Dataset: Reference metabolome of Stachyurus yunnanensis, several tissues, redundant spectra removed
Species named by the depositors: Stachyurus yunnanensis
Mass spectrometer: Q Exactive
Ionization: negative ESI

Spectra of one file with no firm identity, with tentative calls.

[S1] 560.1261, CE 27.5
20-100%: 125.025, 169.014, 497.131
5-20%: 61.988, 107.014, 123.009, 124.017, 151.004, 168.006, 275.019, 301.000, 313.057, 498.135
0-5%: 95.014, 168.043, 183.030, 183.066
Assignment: Best ion formula, uncertain: C22H26NO16-.
Peak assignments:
  313.057 C13H13O9-
  275.019 C13H7O7-
  183.066 C9H11O4-
  183.030 C8H7O5-
  169.014 C7H5O5-
  125.025 C6H5O3-
  124.017 C6H4O3-•
  95.014 C5H3O2-

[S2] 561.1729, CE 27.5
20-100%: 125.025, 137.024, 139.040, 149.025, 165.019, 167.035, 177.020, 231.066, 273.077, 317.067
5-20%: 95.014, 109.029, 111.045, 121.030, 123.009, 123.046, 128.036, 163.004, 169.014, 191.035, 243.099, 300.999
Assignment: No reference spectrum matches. Candidate ion formulas, none certain: C26H29N2O12- (score 0.60, explains 100%); C18H35N4O12P2- (score 0.15, explains 100%). Top candidate: [M-H]- of C26H30N2O12. Under C26H29N2O12-: fragments: 317.067 C16H13O7-, 273.077 C15H13O5-, 243.099 C10H15N2O5-, 231.066 C13H11O4-, 191.035 C10H7O4-, 177.020 C9H5O4-, 169.014 C7H5O5-, 167.035 C8H7O4-, 165.019 C8H5O4-, 149.025 C8H5O3-, 139.040 C7H7O3-, 137.024 C7H5O3-, 128.036 C5H6NO3-, 125.025 C6H5O3-, 123.046 C7H7O2-, 121.030 C7H5O2-, 111.045 C6H7O2-, 109.029 C6H5O2-, 95.014 C5H3O2-.

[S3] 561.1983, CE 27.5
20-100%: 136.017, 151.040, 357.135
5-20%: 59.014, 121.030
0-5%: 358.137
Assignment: C28H33O12-; most likely C28H34O12 as [M-H]-. No structure assigned. Class: Lignan glycosides.
Peak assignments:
  357.135 C20H21O6-
  151.040 C8H7O3-
  136.017 C7H4O3-•
  121.030 C7H5O2-
  59.014 C2H3O2-
Possible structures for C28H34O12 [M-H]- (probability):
  COc1cc(C2OCC3C(c4ccc(OC5OC(COC(C)=O)C(O)C(O)C5O)c(OC)c4)OCC23)ccc1O (in silico), p=7%
  COc1cc(C2OCC3C(c4ccc(OC5OC(CO)C(O)C(O)C5OC(C)=O)c(OC)c4)OCC23)ccc1O (in silico), p=3%
  something else, p=90%

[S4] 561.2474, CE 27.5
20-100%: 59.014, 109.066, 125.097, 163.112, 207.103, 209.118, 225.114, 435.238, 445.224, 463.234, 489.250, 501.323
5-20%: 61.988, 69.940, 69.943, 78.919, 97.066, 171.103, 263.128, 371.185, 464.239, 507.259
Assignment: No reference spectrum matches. No formula scored well. Fragments with one fitting formula: 171.103 C9H15O3-, 125.097 C8H13O-, 109.066 C7H9O-, 97.066 C6H9O-, 59.014 C2H3O2-.

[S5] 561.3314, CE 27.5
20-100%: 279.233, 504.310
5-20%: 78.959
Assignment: Best ion formula, uncertain: C27H50N2O8P-.
Peak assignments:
  504.310 C25H47NO7P-
  279.233 C18H31O2-
  78.959 O3P-
Possible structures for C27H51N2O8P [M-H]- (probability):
  CCCCCC=CCC=CCCCCCCCC(=O)OCC(COP(=O)(O)OCCN(C)C)OC(=O)NC (in silico), p=13%
  something else, p=87%

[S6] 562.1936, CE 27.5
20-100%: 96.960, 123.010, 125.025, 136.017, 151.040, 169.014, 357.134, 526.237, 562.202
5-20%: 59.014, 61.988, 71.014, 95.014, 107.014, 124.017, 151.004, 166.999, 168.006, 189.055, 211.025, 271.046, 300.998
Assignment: Best ion formula, uncertain: C27H32NO12-.
Peak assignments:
  357.134 C20H21O6-
  271.046 C11H11O8-
  211.025 C9H7O6-
  189.055 C11H9O3-
  169.014 C7H5O5-
  168.006 C7H4O5-•
  151.040 C8H7O3-
  136.017 C7H4O3-•
  125.025 C6H5O3-
  124.017 C6H4O3-•
  95.014 C5H3O2-
  71.014 C3H3O2-
  59.014 C2H3O2-

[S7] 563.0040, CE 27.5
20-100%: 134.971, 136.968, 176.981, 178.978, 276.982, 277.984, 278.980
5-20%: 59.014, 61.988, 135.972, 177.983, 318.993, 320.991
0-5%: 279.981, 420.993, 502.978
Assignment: Reads as inorganic or metal-containing ion.

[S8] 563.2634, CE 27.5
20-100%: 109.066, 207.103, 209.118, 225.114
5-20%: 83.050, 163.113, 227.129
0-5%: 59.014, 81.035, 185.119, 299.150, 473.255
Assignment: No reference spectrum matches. Candidate ion formulas, none certain: C33H39O8- (score 0.18, explains 94%). Fragments with one fitting formula: 163.113 C11H15O-, 109.066 C7H9O-, 83.050 C5H7O-.

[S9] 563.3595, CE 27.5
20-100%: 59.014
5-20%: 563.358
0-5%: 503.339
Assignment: C32H51O8-; most likely C32H52O8 as [M-H]-. No structure assigned.
Peak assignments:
  563.358 C32H51O8- precursor
  503.339 C30H47O6-
  59.014 C2H3O2-

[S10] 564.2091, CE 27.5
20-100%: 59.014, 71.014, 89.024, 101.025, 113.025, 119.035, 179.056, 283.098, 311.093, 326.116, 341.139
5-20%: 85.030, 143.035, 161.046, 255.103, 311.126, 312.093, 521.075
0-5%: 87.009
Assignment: Best ion formula, uncertain: C27H34NO12-.
Peak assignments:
  341.139 C20H21O5-
  326.116 C19H18O5-•
  312.093 C10H18NO10-
  311.093 C18H15O5-
  283.098 C17H15O4-
  255.103 C16H15O3-
  179.056 C6H11O6-
  161.046 C6H9O5-
  143.035 C6H7O4-
  119.035 C4H7O4-
  113.025 C5H5O3-
  101.025 C4H5O3-
  89.024 C3H5O3-
  87.009 C3H3O3-
  85.030 C4H5O2-
  71.014 C3H3O2-
  59.014 C2H3O2-

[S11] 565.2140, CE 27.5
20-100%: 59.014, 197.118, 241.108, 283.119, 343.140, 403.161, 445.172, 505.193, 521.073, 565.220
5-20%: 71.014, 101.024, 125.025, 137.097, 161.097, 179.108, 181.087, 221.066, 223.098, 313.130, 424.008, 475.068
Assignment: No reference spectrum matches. No formula scored well. Mass differences fit C2H4O2 to 505.193, C6H10O5 to 403.161, C12H20O10 to 241.108. Fragments with one fitting formula: 137.097 C9H13O-, 125.025 C6H5O3-, 101.024 C4H5O3-, 71.014 C3H3O2-, 59.014 C2H3O2-.

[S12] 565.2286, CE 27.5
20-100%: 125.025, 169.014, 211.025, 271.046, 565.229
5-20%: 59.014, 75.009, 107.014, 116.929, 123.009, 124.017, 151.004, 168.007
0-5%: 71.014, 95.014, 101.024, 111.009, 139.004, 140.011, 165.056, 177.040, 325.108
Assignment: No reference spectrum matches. Candidate ion formulas, none certain: C28H37O12- (score 0.87, explains 94%). Top candidate: [M-H]- of C28H38O12. Under C28H37O12-: assigned ions: 325.108 C19H17O5-, 271.046 C11H11O8-, 211.025 C9H7O6-, 177.040 C6H9O6-, 169.014 C7H5O5-, 165.056 C9H9O3-, 125.025 C6H5O3-, 111.009 C5H3O3-, 101.024 C4H5O3-, 95.014 C5H3O2-, 75.009 C2H3O3-, 71.014 C3H3O2-, 59.014 C2H3O2-.

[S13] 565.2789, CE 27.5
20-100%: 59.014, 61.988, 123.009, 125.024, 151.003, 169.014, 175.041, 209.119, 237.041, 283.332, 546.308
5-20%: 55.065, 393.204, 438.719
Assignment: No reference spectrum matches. No formula scored well. Fragments with one fitting formula: 125.024 C6H5O3-, 59.014 C2H3O2-.

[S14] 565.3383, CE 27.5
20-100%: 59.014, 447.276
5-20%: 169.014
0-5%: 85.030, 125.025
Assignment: Best ion formula, uncertain: C31H49O9-.
Peak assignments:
  447.276 C26H39O6-
  169.014 C7H5O5-
  125.025 C6H5O3-
  85.030 C4H5O2-
  59.014 C2H3O2-

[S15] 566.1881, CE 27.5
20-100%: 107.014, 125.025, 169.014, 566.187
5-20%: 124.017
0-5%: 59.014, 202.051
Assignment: Best ion formula, uncertain: C26H32NO13-.
Peak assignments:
  566.187 C26H32NO13- precursor
  202.051 C11H8NO3-
  169.014 C7H5O5-
  125.025 C6H5O3-
  59.014 C2H3O2-

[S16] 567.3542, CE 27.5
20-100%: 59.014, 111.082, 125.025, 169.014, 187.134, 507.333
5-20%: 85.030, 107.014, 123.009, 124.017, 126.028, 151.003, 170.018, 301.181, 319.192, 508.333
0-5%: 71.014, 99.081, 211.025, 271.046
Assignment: Best ion formula, uncertain: C31H51O9-. Class: Steroids and steroid derivatives.
Peak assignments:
  507.333 C29H47O7-
  319.192 C19H27O4-
  301.181 C19H25O3-
  271.046 C11H11O8-
  211.025 C9H7O6-
  187.134 C10H19O3-
  169.014 C7H5O5-
  125.025 C6H5O3-
  111.082 C7H11O-
  99.081 C6H11O-
  85.030 C4H5O2-
  71.014 C3H3O2-
  59.014 C2H3O2-

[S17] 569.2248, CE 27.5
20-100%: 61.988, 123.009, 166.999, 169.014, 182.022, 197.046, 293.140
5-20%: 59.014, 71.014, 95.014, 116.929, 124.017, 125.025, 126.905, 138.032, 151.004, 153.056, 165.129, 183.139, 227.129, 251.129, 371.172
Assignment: Best ion formula, uncertain: C27H37O13-.
Peak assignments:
  371.172 C18H27O8-
  293.140 C16H21O5-
  251.129 C14H19O4-
  227.129 C12H19O4-
  197.046 C9H9O5-
  183.139 C11H19O2-
  182.022 C8H6O5-•
  169.014 C7H5O5-
  165.129 C11H17O-
  153.056 C8H9O3-
  138.032 C7H6O3-•
  125.025 C6H5O3-
  95.014 C5H3O2-
  71.014 C3H3O2-
  59.014 C2H3O2-

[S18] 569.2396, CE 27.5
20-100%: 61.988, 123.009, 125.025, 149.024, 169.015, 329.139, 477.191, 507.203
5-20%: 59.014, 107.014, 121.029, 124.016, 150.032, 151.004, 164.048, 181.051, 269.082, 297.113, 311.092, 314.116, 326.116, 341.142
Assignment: Best ion formula, uncertain: C31H37O10-.
Peak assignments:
  507.203 C29H31O8-
  477.191 C28H29O7-
  329.139 C19H21O5-
  314.116 C18H18O5-•
  311.092 C18H15O5-
  297.113 C18H17O4-
  269.082 C16H13O4-
  181.051 C9H9O4-
  169.015 C7H5O5-
  164.048 C9H8O3-•
  149.024 C8H5O3-
  125.025 C6H5O3-
  124.016 C6H4O3-•
  121.029 C7H5O2-
  59.014 C2H3O2-

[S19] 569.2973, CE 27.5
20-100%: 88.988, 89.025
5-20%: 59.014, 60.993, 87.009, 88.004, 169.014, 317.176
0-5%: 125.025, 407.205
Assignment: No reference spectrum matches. Candidate ion formulas, none certain: C30H41N4O7- (score 0.13, explains 92%). Fragments with one fitting formula: 89.025 C3H5O3-, 87.009 C3H3O3-, 59.014 C2H3O2-. Often a marker: 89.025 (lactate); isomers are possible.

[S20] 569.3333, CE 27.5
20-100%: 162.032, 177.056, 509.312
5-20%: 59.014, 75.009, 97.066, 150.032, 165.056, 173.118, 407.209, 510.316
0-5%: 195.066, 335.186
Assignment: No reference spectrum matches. Candidate ion formulas, none certain: C30H49O10- (score 0.89, explains 91%). Under C30H49O10-: peaks explained: 509.312 C28H45O8-, 407.209 C22H31O7-, 335.186 C19H27O5-, 195.066 C10H11O4-, 177.056 C10H9O3-, 173.118 C9H17O3-, 165.056 C9H9O3-, 97.066 C6H9O-, 75.009 C2H3O3-, 59.014 C2H3O2-. Mass differences fit C2H4O2 to 509.312.

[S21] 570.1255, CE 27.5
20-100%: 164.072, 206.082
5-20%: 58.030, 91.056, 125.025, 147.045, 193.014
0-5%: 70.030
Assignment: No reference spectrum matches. Candidate ion formulas, none certain: C27H24NO13- (score 0.89, explains 92%). Top candidate: [M-H]- of C27H25NO13. Under C27H24NO13-: fragment formulas: 206.082 C11H12NO3-, 193.014 C9H5O5-, 164.072 C9H10NO2-, 147.045 C9H7O2-, 125.025 C6H5O3-, 91.056 C7H7-, 70.030 C3H4NO-, 58.030 C2H4NO-.

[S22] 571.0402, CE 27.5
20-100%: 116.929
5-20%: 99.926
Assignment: Reads as inorganic or metal-containing ion.
